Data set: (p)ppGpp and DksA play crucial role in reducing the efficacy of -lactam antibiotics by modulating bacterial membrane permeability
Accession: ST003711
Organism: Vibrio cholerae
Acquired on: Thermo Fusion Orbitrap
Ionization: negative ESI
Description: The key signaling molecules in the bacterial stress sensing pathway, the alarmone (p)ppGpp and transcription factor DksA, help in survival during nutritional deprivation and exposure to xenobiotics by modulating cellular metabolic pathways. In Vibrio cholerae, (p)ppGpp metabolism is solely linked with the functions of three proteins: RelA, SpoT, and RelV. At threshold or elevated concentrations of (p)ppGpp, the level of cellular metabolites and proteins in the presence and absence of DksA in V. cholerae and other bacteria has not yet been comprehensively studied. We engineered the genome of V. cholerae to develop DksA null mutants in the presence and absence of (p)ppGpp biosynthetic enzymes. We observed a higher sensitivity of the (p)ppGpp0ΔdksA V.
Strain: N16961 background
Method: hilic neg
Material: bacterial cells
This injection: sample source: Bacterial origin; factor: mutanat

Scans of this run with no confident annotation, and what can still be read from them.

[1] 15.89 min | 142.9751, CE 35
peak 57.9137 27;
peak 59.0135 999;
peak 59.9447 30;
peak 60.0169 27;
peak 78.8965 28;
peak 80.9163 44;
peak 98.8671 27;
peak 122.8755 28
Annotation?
Tentative composition C2H4ClO5-. This ion alone may not settle the call. The spectrum may be mixed.

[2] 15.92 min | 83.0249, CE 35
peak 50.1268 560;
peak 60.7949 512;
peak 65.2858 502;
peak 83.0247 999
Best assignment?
Tentative composition C3H3N2O-. This scan alone may not settle the call. Some main peaks are unassigned, so the spectrum may be mixed.

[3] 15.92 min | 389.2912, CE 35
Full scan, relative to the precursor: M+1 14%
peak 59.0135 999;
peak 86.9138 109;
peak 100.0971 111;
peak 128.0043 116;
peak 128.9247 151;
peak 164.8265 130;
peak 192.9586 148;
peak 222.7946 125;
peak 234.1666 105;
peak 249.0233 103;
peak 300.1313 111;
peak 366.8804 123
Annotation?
Tentative composition C21H41O6-. Some main peaks are unassigned, so the spectrum may be mixed.

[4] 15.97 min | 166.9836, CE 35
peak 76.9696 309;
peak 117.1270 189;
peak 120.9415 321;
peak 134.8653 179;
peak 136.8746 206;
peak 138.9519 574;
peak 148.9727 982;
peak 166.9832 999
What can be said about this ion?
Reads as inorganic or metal-containing ion.

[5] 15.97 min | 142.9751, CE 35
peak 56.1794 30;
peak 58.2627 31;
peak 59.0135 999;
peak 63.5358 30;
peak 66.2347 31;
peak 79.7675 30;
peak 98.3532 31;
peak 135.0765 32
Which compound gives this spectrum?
Tentative composition C2H4ClO5-. This ion alone may not settle the call. The spectrum may be mixed.

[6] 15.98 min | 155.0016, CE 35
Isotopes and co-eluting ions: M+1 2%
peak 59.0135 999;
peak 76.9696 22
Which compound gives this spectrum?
Tentative composition C3H7O5S-. This spectrum alone may not be enough to confirm it.
Possible structures for C3H8O5S [M-H]- (probability): LLQ, O=S(=O)(O)CC(O)CO, p=0.45 | 2,2-dihydroxypropane-1-sulfonic acid, CC(O)(O)CS(=O)(=O)O, p=0.03 | something else, p=0.52
Peak formulas, by exact mass: 59.0135 = C2H3O2- (loss of CH4O3S)

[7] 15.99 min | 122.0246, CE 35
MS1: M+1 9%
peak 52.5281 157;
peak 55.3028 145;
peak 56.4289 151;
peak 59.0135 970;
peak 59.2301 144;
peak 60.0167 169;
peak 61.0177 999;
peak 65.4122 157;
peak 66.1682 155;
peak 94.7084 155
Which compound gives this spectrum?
Tentative composition C6H4NO2-. This scan alone may not settle the call.

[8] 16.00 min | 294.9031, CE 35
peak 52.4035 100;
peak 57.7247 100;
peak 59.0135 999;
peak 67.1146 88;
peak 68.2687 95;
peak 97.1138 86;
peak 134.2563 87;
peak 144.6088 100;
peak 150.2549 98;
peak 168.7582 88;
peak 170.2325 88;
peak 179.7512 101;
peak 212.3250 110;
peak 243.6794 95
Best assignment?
Probably not a sample metabolite as such: salt cluster ion, C4H6O8ClK2-. This scan alone may not settle the call.

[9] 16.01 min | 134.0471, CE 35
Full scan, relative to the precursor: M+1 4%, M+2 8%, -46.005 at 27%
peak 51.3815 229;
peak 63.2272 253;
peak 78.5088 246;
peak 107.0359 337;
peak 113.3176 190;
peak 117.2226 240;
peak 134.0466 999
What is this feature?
Ion formula C5H4N5-; adduct and structure open. This scan alone may not settle the call.

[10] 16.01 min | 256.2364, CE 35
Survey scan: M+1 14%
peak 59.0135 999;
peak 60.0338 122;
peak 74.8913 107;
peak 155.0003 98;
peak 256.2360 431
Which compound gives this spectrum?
Ion formula C16H31O2-; adduct and structure open. What was isolated is the M+1 isotope of that ion.

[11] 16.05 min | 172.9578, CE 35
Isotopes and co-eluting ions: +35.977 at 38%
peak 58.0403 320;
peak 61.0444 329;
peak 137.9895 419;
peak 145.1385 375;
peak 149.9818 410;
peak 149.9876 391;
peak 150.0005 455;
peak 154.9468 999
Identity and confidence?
Reads as inorganic or metal-containing ion. This scan alone may not settle the call.

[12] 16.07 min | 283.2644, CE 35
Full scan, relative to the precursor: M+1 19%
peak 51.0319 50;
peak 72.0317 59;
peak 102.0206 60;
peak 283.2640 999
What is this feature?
Tentative composition C18H35O2-.

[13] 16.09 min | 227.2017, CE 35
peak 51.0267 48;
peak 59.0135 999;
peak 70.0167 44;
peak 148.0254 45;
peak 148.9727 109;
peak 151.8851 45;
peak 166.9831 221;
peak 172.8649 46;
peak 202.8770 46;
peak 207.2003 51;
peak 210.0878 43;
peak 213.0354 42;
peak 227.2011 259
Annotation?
Ion C14H27O2-, likely [M-H]- of C14H28O2; structure open. This scan alone may not settle the call. The spectrum may be mixed.
Possible structures for C14H28O2 [M-H]- (probability): Dodecyl acetate, CCCCCCCCCCCCOC(C)=O, p=0.22 | something else, p=0.78
Peak formulas, by exact mass: 227.2011 = precursor | 59.0135 = C2H3O2-

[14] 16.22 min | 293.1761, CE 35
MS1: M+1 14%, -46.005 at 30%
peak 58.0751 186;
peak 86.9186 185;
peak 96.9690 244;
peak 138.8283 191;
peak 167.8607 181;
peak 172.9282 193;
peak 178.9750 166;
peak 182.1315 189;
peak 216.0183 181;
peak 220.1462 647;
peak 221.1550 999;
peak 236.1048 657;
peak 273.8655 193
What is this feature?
Ion formula C17H25O4-; adduct and structure open. This scan alone may not settle the call.

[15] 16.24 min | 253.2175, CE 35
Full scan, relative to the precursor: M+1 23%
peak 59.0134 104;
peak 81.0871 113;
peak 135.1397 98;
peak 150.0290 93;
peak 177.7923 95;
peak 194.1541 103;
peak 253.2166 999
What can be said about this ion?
Tentative composition C16H29O2-.

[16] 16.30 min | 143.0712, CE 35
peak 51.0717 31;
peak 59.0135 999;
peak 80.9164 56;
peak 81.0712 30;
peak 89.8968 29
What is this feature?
Ion C7H11O3-, likely [M-H]- of C7H12O3; structure open. The spectrum may be mixed.
Peak formulas, by exact mass: 59.0135 = C2H3O2- (loss of C5H8O)

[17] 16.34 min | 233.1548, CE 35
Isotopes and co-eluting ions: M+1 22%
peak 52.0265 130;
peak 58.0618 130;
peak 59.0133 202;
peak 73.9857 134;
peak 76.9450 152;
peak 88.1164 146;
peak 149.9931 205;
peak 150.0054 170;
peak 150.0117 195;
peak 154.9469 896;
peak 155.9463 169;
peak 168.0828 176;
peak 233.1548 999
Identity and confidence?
Tentative composition C15H21O2-. This scan alone may not settle the call. Some main peaks are unassigned, so the spectrum may be mixed.

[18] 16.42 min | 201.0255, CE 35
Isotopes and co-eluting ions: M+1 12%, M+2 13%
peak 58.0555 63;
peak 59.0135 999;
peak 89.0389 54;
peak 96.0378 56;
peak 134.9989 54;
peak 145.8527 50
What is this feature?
No confident match or formula.

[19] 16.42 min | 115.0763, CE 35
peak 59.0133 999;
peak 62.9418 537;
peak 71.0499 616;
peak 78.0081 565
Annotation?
Ion C6H11O2-, likely [M-H]- of C6H12O2; structure open. The spectrum may be mixed.
Peak formulas, by exact mass: 71.0499 = C4H7O- (loss of C2H4O) | 59.0133 = C2H3O2- (loss of C4H8)

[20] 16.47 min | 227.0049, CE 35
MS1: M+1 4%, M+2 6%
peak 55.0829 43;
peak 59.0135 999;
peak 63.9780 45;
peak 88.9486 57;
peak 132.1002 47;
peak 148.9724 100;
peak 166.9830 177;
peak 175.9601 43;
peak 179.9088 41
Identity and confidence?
Precursor loses C2H4O2 to 166.9830.

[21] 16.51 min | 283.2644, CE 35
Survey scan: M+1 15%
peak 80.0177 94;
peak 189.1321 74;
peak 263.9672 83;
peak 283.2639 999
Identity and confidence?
Tentative composition C18H35O2-.

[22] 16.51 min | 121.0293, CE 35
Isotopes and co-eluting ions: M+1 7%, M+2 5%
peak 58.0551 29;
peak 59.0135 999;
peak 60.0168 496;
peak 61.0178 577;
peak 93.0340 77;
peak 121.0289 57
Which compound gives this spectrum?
Ion C7H5O2-, likely [M-H]- of C7H6O2; structure open. Some main peaks are unassigned, so the spectrum may be mixed.

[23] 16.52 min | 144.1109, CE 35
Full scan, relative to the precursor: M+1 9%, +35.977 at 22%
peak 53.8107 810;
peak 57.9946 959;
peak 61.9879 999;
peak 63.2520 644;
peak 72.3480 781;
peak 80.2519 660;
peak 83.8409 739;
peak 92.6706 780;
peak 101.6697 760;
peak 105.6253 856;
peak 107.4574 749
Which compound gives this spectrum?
Tentative composition C8H15O2-. What was isolated is the M+1 isotope of that ion.

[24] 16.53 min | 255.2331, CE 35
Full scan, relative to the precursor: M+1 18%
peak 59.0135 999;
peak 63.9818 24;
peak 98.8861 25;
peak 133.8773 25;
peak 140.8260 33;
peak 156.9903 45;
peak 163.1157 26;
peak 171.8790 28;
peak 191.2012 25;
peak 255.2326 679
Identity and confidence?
Ion C16H31O2-, likely [M-H]- of C16H32O2; structure open.
Possible structures for C16H32O2 [M-H]- (probability): Tetradecyl acetate, CCCCCCCCCCCCCCOC(C)=O, p=0.25 | tetradecan-2-yl acetate, CCCCCCCCCCCCC(C)OC(C)=O, p=0.04 | tetradecan-5-yl acetate, CCCCCCCCCC(CCCC)OC(C)=O, p=0.04 | tetradecan-6-yl acetate, CCCCCCCCC(CCCCC)OC(C)=O, p=0.03 | tetradecan-7-yl acetate, CCCCCCCC(CCCCCC)OC(C)=O, p=0.03 | something else, p=0.61
Peak formulas, by exact mass: 255.2326 = precursor | 59.0135 = C2H3O2-

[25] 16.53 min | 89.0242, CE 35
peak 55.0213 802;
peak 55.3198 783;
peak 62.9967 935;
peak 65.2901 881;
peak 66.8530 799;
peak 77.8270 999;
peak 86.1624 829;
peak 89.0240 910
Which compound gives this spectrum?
Ion formula C3H5O3-; adduct and structure open. This scan alone may not settle the call. Some main peaks are unassigned, so the spectrum may be mixed.

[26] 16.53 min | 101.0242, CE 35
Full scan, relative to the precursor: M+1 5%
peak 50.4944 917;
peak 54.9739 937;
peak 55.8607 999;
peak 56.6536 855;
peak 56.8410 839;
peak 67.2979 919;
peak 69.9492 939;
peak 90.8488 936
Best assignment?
Ion formula C4H5O3-; adduct and structure open. This scan alone may not settle the call. Some main peaks are unassigned, so the spectrum may be mixed.

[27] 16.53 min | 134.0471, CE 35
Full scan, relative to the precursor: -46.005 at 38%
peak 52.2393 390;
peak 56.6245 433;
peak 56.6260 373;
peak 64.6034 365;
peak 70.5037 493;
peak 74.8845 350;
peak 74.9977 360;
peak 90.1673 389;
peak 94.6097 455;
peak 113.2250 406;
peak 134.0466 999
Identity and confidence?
Ion formula C5H4N5-; adduct and structure open. This scan alone may not settle the call. Some main peaks are unassigned, so the spectrum may be mixed.

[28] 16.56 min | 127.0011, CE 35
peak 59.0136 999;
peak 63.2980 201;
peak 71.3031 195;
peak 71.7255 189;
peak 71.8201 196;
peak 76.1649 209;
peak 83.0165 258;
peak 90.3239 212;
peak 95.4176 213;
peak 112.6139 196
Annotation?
Tentative composition C3H4NaO4-. This ion alone may not settle the call. Some main peaks are unassigned, so the spectrum may be mixed.

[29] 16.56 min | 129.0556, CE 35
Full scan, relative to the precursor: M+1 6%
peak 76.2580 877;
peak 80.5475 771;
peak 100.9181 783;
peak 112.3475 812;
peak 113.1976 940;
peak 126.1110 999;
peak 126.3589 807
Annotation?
Ion formula C6H9O3-; adduct and structure open. This scan alone may not settle the call. Some main peaks are unassigned, so the spectrum may be mixed.
